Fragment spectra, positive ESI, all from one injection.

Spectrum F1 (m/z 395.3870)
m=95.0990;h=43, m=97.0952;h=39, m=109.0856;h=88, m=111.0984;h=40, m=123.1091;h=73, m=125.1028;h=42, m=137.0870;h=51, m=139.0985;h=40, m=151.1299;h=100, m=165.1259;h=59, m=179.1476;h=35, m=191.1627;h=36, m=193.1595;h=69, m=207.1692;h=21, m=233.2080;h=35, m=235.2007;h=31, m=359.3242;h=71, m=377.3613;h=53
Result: Ion formula C26H51O2+; adduct and structure open. This scan alone may not settle the call. Much of the strong signal is not assigned to this ion. tR 631 s.

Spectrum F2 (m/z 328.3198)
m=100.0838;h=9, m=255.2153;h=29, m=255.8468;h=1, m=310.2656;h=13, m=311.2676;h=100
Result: Tentative composition C20H42NO2+. Much of the strong signal is not assigned to this ion. tR 657 s.

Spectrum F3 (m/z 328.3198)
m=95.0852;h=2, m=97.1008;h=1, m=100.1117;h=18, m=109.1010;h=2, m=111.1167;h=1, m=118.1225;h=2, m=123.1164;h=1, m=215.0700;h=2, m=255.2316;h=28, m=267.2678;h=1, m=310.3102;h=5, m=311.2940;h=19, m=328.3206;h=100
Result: Tentative composition C20H42NO2+. This scan alone may not settle the call. tR 657 s.
Fragment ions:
95.0852 C7H11+
97.1008 C7H13+
109.1010 C8H13+
255.2316 C16H31O2+ loss of C4H11N
310.3102 C20H40NO+ loss of H2O
311.2940 C20H39O2+ loss of NH3
328.3206 C20H42NO2+ (precursor)

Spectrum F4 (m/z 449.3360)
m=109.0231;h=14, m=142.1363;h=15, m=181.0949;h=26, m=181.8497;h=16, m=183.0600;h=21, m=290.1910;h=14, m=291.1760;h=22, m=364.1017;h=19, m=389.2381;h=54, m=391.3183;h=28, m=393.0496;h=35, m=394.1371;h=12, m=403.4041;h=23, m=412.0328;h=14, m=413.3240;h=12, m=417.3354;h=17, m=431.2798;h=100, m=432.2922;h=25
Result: Tentative composition C26H45N2O4+. This scan alone may not settle the call. Much of the strong signal is not assigned to this ion. tR 683 s.

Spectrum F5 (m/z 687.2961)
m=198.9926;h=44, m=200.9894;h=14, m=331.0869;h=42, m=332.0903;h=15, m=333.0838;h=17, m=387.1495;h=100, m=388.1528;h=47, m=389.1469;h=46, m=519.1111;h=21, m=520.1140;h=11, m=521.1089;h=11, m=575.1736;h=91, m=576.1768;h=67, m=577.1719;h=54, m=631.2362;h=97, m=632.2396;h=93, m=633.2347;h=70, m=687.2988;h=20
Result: Neutral losses: C4H8 to 631.2362. No formula scored well. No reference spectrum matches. tR 596 s.

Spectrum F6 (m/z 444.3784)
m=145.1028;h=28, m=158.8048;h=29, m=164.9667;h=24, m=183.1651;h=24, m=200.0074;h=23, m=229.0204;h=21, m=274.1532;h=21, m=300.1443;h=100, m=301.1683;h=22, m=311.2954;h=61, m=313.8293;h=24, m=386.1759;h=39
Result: Likely siloxane background ion. This scan alone may not settle the call. tR 628 s.

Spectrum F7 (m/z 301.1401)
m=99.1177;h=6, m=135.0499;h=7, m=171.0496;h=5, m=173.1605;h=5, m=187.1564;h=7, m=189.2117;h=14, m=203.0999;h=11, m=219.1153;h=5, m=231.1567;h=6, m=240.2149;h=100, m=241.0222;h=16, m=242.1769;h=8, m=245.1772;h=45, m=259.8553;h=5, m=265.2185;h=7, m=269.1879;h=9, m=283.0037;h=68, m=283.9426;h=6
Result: Ion formula C16H22NaO4+; adduct and structure open. Another ion of the same compound would help confirm this. tR 636 s.

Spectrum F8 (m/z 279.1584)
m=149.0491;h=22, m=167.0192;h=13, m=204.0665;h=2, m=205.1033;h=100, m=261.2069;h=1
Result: Tentative composition C16H23O4+. This scan alone may not settle the call. Much of the strong signal is not assigned to this ion. tR 692 s.

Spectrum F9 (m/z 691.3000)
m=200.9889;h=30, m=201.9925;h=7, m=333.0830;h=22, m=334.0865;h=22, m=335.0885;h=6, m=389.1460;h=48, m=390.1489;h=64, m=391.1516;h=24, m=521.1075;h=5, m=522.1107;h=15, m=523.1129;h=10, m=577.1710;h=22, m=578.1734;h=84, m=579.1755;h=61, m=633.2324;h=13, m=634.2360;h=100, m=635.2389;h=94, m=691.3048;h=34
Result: Neutral losses: C4H8 to 635.2389. Tentative formulas, best first: C37H47N4O5S2+, score 0.18. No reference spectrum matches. tR 603 s.

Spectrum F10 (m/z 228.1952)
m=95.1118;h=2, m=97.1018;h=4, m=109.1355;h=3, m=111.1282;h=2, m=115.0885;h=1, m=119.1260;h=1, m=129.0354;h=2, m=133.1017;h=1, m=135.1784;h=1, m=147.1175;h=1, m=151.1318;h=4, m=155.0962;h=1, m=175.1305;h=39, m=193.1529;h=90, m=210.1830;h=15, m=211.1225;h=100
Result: Ion formula C13H26NO2+; adduct and structure open. This scan alone may not settle the call. Much of the strong signal is not assigned to this ion. tR 617 s.

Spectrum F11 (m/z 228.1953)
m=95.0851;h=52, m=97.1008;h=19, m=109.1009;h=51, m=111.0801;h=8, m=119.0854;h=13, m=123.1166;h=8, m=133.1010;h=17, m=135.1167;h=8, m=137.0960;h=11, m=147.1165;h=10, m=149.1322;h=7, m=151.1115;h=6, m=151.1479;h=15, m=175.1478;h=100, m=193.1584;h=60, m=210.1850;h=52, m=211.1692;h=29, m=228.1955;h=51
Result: Ion formula C13H26NO2+; adduct and structure open. Class: Fatty Acyls. This scan alone may not settle the call. tR 585 s.
Fragment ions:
95.0851 C7H11+
97.1008 C7H13+
109.1009 C8H13+
111.0801 C7H11O+
119.0854 C9H11+
123.1166 C9H15+
133.1010 C10H13+ loss of C3H13NO2
135.1167 C10H15+ loss of C3H11NO2
147.1165 C11H15+ loss of C2H11NO2
149.1322 C11H17+ loss of C2H9NO2
151.1115 C10H15O+ loss of C3H11NO
151.1479 C11H19+ loss of C2H7NO2
175.1478 C13H19+ loss of 2 H2O + NH3
193.1584 C13H21O+ loss of H2O + NH3
210.1850 C13H24NO+ loss of H2O
211.1692 C13H23O2+ loss of NH3
228.1955 C13H26NO2+ (precursor)

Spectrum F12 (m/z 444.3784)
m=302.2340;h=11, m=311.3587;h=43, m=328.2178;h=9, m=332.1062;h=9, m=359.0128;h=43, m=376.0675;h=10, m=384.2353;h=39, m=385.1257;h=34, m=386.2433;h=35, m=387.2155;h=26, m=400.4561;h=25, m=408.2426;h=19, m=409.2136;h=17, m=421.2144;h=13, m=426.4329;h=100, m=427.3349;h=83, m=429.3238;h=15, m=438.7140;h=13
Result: Likely siloxane background ion. This scan alone may not settle the call. tR 628 s.

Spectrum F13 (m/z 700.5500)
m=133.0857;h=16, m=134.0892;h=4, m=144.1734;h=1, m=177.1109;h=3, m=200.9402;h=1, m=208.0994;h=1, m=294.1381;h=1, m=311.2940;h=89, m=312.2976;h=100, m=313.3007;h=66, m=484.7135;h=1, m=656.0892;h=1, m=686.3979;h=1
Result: Tentative composition C36H76NO11+. The selected precursor is its M+2 isotope peak. tR 638 s.

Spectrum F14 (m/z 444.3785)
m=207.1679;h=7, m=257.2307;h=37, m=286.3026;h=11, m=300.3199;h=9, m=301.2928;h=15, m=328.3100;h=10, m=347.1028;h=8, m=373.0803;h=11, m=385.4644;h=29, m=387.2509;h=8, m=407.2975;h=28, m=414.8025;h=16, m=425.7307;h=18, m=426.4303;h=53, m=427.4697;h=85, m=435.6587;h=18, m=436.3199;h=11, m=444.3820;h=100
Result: Tentative composition C24H50N3O4+. This scan alone may not settle the call. Much of the strong signal is not assigned to this ion. tR 585 s.

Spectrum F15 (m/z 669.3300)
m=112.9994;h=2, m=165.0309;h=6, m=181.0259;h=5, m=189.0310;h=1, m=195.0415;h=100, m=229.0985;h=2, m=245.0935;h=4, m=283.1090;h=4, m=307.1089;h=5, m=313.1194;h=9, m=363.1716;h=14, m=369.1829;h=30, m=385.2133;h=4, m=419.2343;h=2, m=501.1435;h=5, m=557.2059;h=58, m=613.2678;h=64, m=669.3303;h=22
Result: Neutral losses: C4H8 to 613.2678. Tentative formulas, best first: C41H46N2NaO5+, score 0.28. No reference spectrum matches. tR 566 s.

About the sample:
Sample origin: Homo sapiens
Instrument: LTQ Velos ETD
Clinical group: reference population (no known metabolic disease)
Material: cerebrospinal fluid
Method: lipidomics LC-MS/MS positive mode
Dataset: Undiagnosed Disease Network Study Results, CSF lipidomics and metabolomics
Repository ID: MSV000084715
